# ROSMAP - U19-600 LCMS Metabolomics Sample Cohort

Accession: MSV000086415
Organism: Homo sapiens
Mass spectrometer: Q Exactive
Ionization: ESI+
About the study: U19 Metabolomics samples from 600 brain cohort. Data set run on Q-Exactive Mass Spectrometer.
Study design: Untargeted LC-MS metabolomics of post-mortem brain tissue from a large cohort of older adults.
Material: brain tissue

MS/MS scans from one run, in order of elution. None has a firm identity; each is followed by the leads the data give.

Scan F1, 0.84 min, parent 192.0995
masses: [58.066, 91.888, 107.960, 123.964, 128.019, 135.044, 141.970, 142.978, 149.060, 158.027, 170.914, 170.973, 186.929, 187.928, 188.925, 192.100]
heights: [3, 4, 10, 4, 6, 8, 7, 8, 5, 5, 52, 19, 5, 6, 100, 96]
Ion formula C9H15NNaO2+; adduct and structure open. Another ion of the same compound would help confirm this. Much of the strong signal is not assigned to this ion.

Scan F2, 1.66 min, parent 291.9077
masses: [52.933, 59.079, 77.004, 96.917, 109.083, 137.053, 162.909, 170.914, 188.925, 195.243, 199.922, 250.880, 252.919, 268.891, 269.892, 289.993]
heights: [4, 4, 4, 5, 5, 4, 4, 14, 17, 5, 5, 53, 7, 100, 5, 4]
Likely inorganic or metal-containing ion.

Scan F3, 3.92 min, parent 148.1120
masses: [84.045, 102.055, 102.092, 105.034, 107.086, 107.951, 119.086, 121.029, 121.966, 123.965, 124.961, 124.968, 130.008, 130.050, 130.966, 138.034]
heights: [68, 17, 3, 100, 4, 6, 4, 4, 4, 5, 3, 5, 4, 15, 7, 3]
No confident match or formula.

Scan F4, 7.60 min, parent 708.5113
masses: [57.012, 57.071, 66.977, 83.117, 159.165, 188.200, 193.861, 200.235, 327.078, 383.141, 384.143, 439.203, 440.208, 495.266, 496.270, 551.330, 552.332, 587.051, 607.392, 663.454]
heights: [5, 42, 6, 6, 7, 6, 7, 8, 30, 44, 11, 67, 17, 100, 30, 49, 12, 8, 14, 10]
Precursor loses C2H7N to 663.454. Formula candidates: C44H71NO4P+, score 0.17.

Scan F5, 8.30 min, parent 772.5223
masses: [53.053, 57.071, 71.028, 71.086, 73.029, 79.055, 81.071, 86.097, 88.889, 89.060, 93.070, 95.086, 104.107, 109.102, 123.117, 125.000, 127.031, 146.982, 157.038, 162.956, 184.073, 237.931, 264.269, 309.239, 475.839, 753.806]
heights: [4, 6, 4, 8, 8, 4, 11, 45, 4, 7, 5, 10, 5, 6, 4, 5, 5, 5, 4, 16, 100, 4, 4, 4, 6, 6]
By mass alone: 109.102 C8H13+, 104.107 C5H14NO+, 95.086 C7H11+, 93.070 C7H9+, 89.060 C4H9O2+, 86.097 C5H12N+.
